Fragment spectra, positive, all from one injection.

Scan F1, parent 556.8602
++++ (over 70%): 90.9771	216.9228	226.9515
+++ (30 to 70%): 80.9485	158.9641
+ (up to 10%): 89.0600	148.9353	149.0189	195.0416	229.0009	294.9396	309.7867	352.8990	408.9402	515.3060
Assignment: Likely inorganic or metal-containing ion. Confidence 0.80. tR 13.2 min.

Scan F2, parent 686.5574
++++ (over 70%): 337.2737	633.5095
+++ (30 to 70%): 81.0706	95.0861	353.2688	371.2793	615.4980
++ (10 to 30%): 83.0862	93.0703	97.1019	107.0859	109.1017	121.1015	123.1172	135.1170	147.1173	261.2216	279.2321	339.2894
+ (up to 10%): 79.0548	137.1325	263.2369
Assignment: Assigned ions: 633.5095 C39H69O6+, 371.2793 C21H39O5+, 353.2688 C21H37O4+, 279.2321 C18H31O2+, 95.0861 C7H11+, 81.0706 C6H9+. Best ion formula, uncertain: C39H76NO8+. tR 10.6 min.

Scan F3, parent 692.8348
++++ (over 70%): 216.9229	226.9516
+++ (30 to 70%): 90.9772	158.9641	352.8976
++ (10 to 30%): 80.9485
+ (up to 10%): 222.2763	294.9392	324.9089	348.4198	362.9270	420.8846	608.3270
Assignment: Likely inorganic or metal-containing ion. Confidence 0.80. tR 13.4 min.

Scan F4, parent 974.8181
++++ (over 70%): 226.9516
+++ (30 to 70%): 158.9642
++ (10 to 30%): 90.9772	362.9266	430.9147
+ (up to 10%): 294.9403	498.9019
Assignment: Likely salt cluster ion: C14H10O24F6Na13+. Confidence 0.88. tR 13.6 min.

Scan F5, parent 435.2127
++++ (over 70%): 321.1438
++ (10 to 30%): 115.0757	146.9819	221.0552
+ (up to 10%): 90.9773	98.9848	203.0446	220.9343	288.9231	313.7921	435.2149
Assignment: Fragments: 221.0552 C6H15NaO5P+, 203.0446 C6H13NaO4P+, 146.9819 C2H5NaO4P+, 115.0757 C6H11O2+. Ion C18H37NaO8P+, likely [M+Na]+ of C18H37O8P; structure open. tR 9.2 min.

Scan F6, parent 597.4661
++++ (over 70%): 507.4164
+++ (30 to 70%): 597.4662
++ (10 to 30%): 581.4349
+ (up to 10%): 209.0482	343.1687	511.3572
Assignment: Tentative formulas, best first: C34H65N2O4S+ (score 0.13, explains 100%). tR 12.8 min.

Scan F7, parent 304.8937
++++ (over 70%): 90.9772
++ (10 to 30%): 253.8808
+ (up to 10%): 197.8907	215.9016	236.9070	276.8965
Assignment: Likely inorganic or metal-containing ion. Confidence 0.80. tR 3.0 min.

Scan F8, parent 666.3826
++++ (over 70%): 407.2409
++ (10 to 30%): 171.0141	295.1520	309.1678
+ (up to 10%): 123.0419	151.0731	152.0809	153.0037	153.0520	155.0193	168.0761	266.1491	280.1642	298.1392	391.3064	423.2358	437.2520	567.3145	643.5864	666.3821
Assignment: Tentative formulas, best first: C33H57NNaO11+ (score 0.13, explains 90%). tR 10.3 min.

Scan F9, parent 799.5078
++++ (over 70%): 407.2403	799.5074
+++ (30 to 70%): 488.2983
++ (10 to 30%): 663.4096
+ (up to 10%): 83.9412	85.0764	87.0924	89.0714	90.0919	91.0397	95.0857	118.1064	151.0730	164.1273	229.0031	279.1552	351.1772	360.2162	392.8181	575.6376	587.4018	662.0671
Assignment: Unassigned. tR 10.7 min.

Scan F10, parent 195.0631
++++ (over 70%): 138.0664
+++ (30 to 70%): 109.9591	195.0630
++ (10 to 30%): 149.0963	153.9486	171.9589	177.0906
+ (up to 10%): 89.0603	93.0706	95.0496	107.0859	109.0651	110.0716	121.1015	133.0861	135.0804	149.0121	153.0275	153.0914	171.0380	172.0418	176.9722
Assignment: Best ion formula, uncertain: C8H12NaO4+. This ion alone may not settle the call. tR 1.1 min.

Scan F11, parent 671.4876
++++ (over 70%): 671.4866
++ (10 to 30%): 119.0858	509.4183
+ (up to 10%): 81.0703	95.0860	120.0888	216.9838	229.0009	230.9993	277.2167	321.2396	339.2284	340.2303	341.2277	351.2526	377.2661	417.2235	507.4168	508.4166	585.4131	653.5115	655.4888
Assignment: No annotation. tR 11.1 min.

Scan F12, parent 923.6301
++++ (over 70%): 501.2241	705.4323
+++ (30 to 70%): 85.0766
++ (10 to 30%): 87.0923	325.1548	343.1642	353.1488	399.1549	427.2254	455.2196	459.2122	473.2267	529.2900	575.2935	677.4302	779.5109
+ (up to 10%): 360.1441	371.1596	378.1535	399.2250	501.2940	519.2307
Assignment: No confident match or formula. tR 10.9 min.

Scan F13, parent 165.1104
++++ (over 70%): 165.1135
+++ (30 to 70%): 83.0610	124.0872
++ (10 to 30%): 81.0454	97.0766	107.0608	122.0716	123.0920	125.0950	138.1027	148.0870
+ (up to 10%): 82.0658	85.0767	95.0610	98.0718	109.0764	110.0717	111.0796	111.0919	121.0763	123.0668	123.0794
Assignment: Mass differences fit 3 H2O to 111.0796. tR 10.8 min.

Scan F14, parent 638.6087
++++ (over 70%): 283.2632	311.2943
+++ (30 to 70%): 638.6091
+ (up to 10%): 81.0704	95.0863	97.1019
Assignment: Ion formula C40H80NO4+; adduct and structure open. tR 12.2 min.

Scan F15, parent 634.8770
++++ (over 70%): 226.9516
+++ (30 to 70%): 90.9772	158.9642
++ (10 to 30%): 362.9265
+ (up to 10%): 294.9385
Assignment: Likely inorganic or metal-containing ion. Confidence 0.80. tR 11.2 min.

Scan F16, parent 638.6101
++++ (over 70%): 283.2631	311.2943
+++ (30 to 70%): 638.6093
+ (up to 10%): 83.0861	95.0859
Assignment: Fragment formulas: 283.2631 C18H35O2+, 95.0859 C7H11+. Ion formula C40H80NO4+; adduct and structure open. tR 11.3 min.

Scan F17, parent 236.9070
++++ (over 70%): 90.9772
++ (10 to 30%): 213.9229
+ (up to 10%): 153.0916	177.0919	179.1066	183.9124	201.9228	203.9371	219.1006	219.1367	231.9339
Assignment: Likely inorganic or metal-containing ion. Confidence 0.80. tR 1.6 min.

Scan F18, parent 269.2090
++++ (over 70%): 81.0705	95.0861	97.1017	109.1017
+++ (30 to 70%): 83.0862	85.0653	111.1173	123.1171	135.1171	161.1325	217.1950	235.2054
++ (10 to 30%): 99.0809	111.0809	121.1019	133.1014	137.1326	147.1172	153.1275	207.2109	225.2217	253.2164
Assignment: Unassigned. tR 9.3 min.

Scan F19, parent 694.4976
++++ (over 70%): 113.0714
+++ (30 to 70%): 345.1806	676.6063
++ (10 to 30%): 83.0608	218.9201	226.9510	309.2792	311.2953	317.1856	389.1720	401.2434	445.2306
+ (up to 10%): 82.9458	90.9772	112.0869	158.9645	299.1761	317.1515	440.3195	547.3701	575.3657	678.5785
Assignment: No confident match or formula. tR 10.5 min.

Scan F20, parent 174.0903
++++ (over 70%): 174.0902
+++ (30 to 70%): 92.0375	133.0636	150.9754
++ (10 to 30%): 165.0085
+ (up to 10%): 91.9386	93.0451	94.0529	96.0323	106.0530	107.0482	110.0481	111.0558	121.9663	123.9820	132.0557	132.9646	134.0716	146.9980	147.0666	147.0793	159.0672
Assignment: Mass differences fit HCN to 147.0793. tR 12.6 min.

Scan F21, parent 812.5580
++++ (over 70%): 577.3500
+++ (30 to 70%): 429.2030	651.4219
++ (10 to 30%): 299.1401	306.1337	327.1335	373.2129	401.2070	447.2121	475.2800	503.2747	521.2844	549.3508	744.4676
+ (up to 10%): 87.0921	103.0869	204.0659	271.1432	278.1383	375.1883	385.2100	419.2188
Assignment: Not annotated. tR 10.7 min.

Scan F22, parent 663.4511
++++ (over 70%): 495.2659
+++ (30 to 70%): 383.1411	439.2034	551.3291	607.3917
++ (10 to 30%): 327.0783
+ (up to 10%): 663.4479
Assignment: Likely Tris(2,4-di-tert-butylphenyl)phosphate, CC(C)(C)c1ccc(OP(=O)(Oc2ccc(C(C)(C)C)cc2C(C)(C)C)Oc2ccc(C(C)(C)C)cc2C(C)(C)C)c(C(C)(C)C)c1 (C42H63O4P, [M+H]+). Likely class: Organic phosphoric acids and derivatives. Confidence 0.77. tR 12.8 min.
Possible structures for C42H63O4P [M+H]+ (probability): 77% Tris(2,4-di-tert-butylphenyl)phosphate, CC(C)(C)c1ccc(OP(=O)(Oc2ccc(C(C)(C)C)cc2C(C)(C)C)Oc2ccc(C(C)(C)C)cc2C(C)(C)C)c(C(C)(C)C)c1; 4% tris(3,5-ditert-butylphenyl) phosphate, CC(C)(C)c1cc(OP(=O)(Oc2cc(C(C)(C)C)cc(C(C)(C)C)c2)Oc2cc(C(C)(C)C)cc(C(C)(C)C)c2)cc(C(C)(C)C)c1; 19% none of these

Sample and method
Organism: Mus musculus
MS platform: Q Exactive
Preparation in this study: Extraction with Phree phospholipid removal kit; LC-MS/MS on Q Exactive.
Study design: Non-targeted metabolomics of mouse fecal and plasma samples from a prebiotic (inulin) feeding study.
This injection: extract: Phree phospholipid removal kit; material: plasma; treatment: inulin prebiotic
Dataset: Plasma and Fecal Samples
Tags: metabolomics, plasma
